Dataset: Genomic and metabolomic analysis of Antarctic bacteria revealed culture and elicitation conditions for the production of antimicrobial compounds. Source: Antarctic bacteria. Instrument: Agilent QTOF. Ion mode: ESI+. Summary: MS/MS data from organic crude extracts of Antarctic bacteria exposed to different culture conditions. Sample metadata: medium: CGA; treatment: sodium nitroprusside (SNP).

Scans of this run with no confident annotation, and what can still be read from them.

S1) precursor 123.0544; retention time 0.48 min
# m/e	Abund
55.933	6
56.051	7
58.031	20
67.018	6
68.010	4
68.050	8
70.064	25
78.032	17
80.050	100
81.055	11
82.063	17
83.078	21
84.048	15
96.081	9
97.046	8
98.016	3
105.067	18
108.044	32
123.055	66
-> Likely formula C6H6N2O ([M+H]+, ion C6H7N2O+).

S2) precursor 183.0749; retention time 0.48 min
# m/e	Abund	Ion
68.053	5
69.045	6	C3H5N2+
70.064	21	C4H8N+
72.046	35	C3H6NO+
82.066	6	C5H8N+
86.060	39	C4H8NO+ (C4H3NO2 lost)
93.055	6
94.025	11
110.059	6	C6H8NO+ (C2H3NO2 lost)
111.055	3
111.087	4
119.060	31	C7H7N2+ (CH2O2 + H2O lost)
128.050	4
129.037	2
130.083	8
137.063	7
137.081	7
140.065	8
147.060	8
148.060	8
149.068	21
150.053	3
150.073	10
165.065	100	C8H9N2O2+ (H2O lost)
166.042	6
166.069	16
170.067	4
-> Likely formula C8H10N2O3 ([M+H]+, ion C8H11N2O3+).

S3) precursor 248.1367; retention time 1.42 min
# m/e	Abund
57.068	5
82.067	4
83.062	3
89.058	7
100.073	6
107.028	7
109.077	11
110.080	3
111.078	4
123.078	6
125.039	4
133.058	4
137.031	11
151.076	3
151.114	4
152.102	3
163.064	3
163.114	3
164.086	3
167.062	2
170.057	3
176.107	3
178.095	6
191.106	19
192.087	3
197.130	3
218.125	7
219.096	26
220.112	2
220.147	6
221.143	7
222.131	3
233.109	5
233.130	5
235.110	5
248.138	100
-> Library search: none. No formula scored well. Mass differences fit CH2O to 218.125. By mass alone: 109.077 C6H9N2+.

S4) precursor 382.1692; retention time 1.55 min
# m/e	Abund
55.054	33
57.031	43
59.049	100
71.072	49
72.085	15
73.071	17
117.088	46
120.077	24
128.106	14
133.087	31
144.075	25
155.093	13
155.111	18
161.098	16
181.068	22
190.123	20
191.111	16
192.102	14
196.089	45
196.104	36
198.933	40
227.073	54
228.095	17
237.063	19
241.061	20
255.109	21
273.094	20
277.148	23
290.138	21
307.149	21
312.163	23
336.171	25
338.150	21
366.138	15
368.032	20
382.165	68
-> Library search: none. No formula scored well. By mass alone: 144.075 C5H10N3O2+, 59.049 C3H7O+, 55.054 C4H7+.

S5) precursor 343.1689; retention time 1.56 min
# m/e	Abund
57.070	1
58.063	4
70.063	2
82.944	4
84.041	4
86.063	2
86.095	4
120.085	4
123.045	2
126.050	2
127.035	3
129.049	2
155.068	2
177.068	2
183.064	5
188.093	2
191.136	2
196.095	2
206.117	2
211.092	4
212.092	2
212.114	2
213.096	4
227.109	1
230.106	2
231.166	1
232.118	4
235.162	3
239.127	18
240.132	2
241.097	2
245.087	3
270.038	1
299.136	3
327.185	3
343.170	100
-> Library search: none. No formula scored well. By mass alone: 86.095 C5H12N+, 57.070 C4H9+.

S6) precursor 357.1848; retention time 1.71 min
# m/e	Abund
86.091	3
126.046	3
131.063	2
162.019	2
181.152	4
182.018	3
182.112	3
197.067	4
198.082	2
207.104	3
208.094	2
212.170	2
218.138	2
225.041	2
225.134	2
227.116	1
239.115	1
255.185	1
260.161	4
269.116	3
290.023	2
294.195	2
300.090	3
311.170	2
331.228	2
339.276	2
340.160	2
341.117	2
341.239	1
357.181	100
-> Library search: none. No formula scored well. Mass differences fit NH3 to 340.160, C6H8O6 to 181.152.

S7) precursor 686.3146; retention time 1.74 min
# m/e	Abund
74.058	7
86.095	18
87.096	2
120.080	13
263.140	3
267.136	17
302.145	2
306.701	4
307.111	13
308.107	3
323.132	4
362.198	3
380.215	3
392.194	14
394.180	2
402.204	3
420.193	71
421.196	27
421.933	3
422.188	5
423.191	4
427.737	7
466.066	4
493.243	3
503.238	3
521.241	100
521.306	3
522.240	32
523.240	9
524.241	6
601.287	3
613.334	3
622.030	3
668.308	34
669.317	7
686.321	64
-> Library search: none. Candidate ion formulas, none certain: C36H48NO12+, score 0.19. Mass differences fit H2O to 668.308. By mass alone: 86.095 C5H12N+.

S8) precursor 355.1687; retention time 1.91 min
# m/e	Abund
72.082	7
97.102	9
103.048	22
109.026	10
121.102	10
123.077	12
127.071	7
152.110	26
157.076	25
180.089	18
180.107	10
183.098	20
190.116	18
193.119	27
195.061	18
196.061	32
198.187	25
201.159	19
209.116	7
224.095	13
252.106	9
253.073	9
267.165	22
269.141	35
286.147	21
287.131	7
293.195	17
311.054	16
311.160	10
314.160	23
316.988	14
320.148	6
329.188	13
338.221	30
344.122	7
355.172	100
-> Composition C16H28NaO7+; not identified further. This scan alone may not settle the call. Some main peaks are unassigned, so the spectrum may be mixed.

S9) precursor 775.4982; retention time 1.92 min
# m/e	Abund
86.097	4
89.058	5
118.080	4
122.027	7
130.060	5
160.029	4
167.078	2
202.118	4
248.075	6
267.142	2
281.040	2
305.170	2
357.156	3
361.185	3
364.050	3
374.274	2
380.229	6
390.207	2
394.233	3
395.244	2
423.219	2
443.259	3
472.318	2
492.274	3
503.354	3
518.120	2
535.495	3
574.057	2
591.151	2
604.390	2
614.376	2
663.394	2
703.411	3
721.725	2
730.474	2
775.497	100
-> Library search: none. No formula scored well. Mass differences fit CH3NO to 730.474. By mass alone: 89.058 C4H9O2+, 86.097 C5H12N+.

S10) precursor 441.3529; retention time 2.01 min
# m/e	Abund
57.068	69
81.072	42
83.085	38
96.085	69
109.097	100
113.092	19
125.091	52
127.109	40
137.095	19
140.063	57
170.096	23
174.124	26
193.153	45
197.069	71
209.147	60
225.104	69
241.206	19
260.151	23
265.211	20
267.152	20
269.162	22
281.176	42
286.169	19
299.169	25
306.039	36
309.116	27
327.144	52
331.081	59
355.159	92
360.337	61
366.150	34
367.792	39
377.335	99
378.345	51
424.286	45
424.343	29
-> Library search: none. No formula scored well. Mass differences fit CH2O2 + H2O to 377.335. By mass alone: 83.085 C6H11+.

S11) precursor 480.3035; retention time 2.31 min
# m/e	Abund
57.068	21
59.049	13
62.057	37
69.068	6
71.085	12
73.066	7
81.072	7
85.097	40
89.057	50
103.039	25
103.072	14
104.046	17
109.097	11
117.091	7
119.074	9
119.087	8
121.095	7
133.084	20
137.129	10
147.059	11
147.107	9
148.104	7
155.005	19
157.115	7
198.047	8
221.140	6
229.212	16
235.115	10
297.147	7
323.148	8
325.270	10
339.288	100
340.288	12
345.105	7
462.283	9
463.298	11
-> Ion formula probably C23H47NO7P+. Some main peaks are unassigned, so the spectrum may be mixed.

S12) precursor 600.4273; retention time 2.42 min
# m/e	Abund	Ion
57.069	25	C4H9+
71.085	46	C5H11+
73.065	26	C4H9O+
85.101	41	C6H13+
89.058	85	C4H9O2+
103.037	100
104.044	7
117.091	22	C6H13O2+
131.068	14
133.086	23	C6H13O3+
134.086	7
135.101	13	C6H15O3+
147.065	34	C6H11O4+
147.103	9
148.063	7
155.177	29
175.096	10	C8H15O4+
177.107	11
191.094	25
199.210	11
207.126	10
221.138	12	C10H21O5+
235.120	12
236.123	6
243.228	34
251.151	8
279.142	9	C12H23O7+
287.261	23
288.261	9
295.167	6	C20H23O2+
323.165	21
383.229	13	C17H35O9+
429.231	10	C18H37O11+
583.403	17	C29H59O11+ (NH3 lost)
585.438	6
600.432	89	C29H62NO11+ precursor
-> Composition C29H62NO11+; not identified further. This scan alone may not settle the call.

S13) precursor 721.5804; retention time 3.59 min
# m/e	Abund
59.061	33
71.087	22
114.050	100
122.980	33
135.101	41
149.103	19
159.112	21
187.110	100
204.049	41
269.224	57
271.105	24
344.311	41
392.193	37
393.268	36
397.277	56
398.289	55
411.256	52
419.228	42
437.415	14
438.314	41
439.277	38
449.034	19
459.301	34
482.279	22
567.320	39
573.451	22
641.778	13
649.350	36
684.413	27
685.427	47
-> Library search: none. No formula scored well. By mass alone: 135.101 C6H15O3+, 71.087 C5H11+, 59.061 C2H7N2+.
